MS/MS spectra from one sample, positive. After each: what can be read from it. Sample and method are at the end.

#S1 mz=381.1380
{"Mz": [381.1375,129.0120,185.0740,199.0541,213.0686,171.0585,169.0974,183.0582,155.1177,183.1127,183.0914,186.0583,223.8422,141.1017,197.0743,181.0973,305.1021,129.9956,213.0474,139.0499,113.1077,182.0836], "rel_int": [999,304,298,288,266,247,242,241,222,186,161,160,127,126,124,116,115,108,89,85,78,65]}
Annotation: Low-mass fragments fit 169.0974 C8H13N2O2+, 155.1177 C8H15N2O+, 139.0499 C6H7N2O2+, 113.1077 C6H13N2+. It comes off at 3.1 min.

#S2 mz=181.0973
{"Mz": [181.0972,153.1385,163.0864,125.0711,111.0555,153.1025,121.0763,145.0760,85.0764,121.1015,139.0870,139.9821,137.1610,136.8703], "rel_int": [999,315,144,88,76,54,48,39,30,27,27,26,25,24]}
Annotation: Composition C9H13N2O2+; not identified further. Confidence 0.99. It comes off at 3.1 min.
Fragment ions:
85.0764: C4H9N2+
111.0555: C5H7N2O+
121.0763: C7H9N2+
125.0711: C6H9N2O+
139.0870: C7H11N2O+
145.0760: C9H9N2+
153.1025: C8H13N2O+
163.0864: C9H11N2O+
181.0972: C9H13N2O2+ (precursor)

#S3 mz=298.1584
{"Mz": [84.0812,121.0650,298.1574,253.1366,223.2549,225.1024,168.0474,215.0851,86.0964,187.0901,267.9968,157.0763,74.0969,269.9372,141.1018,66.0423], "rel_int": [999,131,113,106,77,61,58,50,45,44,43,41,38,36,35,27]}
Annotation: Precursor loses CH3NO to 253.1366. Ranked ion formulas (unconfirmed): C14H24N3O2S+ (70% of fragment height); C22H20N+ (33% of fragment height). The first would be C14H23N3O2S as [M+H]+. Assuming C14H24N3O2S+: peaks explained: 253.1366 C13H21N2OS+, 215.0851 C9H15N2O2S+, 187.0901 C8H15N2OS+, 168.0474 C8H10NOS+, 157.0763 C10H9N2+, 121.0650 C8H9O+, 86.0964 C5H12N+, 84.0812 C5H10N+. It comes off at 3.1 min.

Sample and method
Species: Escherichia coli
MS platform: Q Exactive HF
Preparation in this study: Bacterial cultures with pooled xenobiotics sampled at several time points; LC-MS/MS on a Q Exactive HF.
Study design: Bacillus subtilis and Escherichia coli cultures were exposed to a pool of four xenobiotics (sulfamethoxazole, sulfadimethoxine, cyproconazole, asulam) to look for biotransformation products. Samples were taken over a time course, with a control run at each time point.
Time: time point 9
Method: Q Exactive HF
Data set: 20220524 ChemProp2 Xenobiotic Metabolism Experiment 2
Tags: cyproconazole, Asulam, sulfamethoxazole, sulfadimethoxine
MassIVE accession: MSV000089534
